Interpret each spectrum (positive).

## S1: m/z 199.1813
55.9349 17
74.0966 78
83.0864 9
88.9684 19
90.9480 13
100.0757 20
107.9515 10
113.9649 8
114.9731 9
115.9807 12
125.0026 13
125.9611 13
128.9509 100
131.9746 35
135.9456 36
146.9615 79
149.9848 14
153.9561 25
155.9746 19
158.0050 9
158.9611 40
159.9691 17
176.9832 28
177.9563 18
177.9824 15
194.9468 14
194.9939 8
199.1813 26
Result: Likely formula C11H22N2O ([M+H]+, ion C11H23N2O+). Some main peaks are unassigned, so the spectrum may be mixed. RT = 70 s

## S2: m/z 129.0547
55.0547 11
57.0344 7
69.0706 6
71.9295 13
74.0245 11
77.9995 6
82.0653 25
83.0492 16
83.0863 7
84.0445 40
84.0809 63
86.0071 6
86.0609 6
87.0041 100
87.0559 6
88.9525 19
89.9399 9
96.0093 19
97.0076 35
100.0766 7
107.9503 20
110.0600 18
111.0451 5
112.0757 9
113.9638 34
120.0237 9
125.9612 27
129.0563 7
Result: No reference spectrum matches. No confident formula. Neutral losses: CH2O2 to 83.0492, C2H2O3 to 55.0547. By mass alone: 111.0451 C6H7O2+, 87.0559 C3H7N2O+, 84.0445 C4H6NO+, 74.0245 C2H4NO2+, 69.0706 C5H9+, 57.0344 C3H5O+, 55.0547 C4H7+. Commonly read as 84.0445 (glutamate or glutamine fragment), though other structures fit. RT = 99 s

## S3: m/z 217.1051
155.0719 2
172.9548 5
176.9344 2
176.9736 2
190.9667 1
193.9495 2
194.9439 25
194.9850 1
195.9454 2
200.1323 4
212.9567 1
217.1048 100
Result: Likely inorganic or metal-containing ion. This scan alone may not settle the call. (p = 0.78). RT = 39 s

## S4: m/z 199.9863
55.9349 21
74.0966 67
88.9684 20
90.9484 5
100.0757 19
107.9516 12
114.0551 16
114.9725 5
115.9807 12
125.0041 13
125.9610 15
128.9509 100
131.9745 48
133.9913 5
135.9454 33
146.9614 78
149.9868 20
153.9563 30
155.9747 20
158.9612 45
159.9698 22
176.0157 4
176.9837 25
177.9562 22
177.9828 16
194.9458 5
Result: Likely inorganic or metal-containing ion. (p = 0.80). RT = 92 s

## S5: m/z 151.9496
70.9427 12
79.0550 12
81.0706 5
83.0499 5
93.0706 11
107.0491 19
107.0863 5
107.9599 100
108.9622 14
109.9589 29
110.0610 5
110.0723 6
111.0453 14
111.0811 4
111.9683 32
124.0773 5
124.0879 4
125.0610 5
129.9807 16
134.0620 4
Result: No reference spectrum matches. No confident formula. Neutral losses: CO2 to 107.9599. RT = 124 s

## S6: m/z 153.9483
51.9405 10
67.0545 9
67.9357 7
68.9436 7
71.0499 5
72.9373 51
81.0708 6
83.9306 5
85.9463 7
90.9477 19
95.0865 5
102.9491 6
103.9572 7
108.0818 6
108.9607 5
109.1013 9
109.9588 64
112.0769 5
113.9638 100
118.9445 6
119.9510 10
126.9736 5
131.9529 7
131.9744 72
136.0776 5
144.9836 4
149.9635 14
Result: Likely inorganic or metal-containing ion. (p = 0.80). RT = 54 s

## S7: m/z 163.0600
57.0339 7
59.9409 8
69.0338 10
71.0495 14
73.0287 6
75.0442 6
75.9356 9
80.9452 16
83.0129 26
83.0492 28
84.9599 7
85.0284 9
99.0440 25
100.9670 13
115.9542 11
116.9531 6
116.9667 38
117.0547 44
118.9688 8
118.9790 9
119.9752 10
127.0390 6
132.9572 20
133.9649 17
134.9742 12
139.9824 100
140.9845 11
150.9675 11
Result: Composition C6H11O5+; not identified further. Some main peaks are unassigned, so the spectrum may be mixed. RT = 21 s

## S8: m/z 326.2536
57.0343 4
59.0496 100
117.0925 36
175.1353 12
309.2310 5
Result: Likely PPG (5), CC(O)COC(C)COC(C)COC(C)COC(C)CO (C15H32O6, [M+NH4]+). Class: Organooxygen compounds. (p = 0.71). RT = 130 s.
Peaks: 175.1353 C12H17N+• | 59.0496 C3H7O+ | 57.0343 C3H5O+
Ranked candidates for C15H32O6 [M+NH4]+: 71% PPG (5), CC(O)COC(C)COC(C)COC(C)COC(C)CO | 9% OCCCOCCCOCCCOCCCOCCCO | 3% CC(O)COCC(C)OC(C)COCC(C)OC(C)CO | 17% something else

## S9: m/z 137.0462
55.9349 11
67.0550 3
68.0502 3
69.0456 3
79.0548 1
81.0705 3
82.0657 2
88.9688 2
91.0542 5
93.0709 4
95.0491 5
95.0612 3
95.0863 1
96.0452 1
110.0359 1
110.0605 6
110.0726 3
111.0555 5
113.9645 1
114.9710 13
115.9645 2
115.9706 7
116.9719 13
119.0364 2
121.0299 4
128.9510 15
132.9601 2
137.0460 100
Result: Best ion formula, uncertain: C5H5N4O+. This scan alone may not settle the call. RT = 23 s

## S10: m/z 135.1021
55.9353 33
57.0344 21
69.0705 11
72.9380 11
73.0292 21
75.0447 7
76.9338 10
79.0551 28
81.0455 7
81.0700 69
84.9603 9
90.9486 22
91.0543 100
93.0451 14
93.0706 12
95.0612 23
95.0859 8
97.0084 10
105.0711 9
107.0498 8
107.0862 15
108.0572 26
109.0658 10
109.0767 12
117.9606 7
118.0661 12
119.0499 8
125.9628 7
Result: Likely formula C6H14O3 ([M+H]+, ion C6H15O3+). RT = 29 s

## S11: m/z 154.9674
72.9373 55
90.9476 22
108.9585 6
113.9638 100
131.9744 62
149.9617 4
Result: Likely inorganic or metal-containing ion. (p = 0.80). RT = 141 s

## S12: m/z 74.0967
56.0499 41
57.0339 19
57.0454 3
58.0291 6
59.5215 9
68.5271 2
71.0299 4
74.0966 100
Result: Best ion formula, uncertain: C4H12N+. This scan alone may not settle the call. RT = 140 s

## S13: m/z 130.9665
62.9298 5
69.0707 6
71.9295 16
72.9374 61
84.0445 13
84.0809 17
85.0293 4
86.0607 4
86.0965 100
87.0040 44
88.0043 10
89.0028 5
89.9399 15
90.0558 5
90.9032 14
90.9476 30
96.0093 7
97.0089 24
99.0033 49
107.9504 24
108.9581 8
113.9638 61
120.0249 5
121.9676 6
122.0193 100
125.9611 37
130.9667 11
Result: Reads as iron adduct ion (FeC2H5NO2+). (p = 0.97). RT = 96 s

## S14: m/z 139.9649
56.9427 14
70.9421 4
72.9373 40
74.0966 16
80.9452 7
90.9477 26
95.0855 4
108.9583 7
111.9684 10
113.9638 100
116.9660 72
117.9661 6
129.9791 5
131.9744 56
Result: Likely inorganic or metal-containing ion. (p = 0.80). RT = 56 s

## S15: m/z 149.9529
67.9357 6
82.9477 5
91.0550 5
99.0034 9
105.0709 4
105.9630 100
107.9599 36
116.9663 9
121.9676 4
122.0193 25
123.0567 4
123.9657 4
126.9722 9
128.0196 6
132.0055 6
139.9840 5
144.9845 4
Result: Likely inorganic or metal-containing ion. (p = 0.80). RT = 92 s

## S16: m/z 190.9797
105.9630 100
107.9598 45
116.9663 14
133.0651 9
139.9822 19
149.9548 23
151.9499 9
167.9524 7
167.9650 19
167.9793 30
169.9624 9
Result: Likely inorganic or metal-containing ion. (p = 0.80). RT = 116 s

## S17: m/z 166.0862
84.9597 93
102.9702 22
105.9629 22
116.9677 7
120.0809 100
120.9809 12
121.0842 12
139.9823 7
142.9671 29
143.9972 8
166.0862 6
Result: Composition C9H12NO2+; not identified further. This scan alone may not settle the call. Some main peaks are unassigned, so the spectrum may be mixed. RT = 36 s

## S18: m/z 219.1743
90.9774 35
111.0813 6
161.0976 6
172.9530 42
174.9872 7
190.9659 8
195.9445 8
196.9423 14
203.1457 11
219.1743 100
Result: Likely formula C15H22O ([M+H]+, ion C15H23O+). Some main peaks are unassigned, so the spectrum may be mixed. RT = 86 s

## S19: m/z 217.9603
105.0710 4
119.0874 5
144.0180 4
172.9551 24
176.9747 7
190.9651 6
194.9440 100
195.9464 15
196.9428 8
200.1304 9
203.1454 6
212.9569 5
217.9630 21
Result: Likely inorganic or metal-containing ion. (p = 0.80). RT = 76 s

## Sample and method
Instrument: Q-Exactive
Run type: blank
Method: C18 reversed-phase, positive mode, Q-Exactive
Title: Mouse Blood Metabolites
Repository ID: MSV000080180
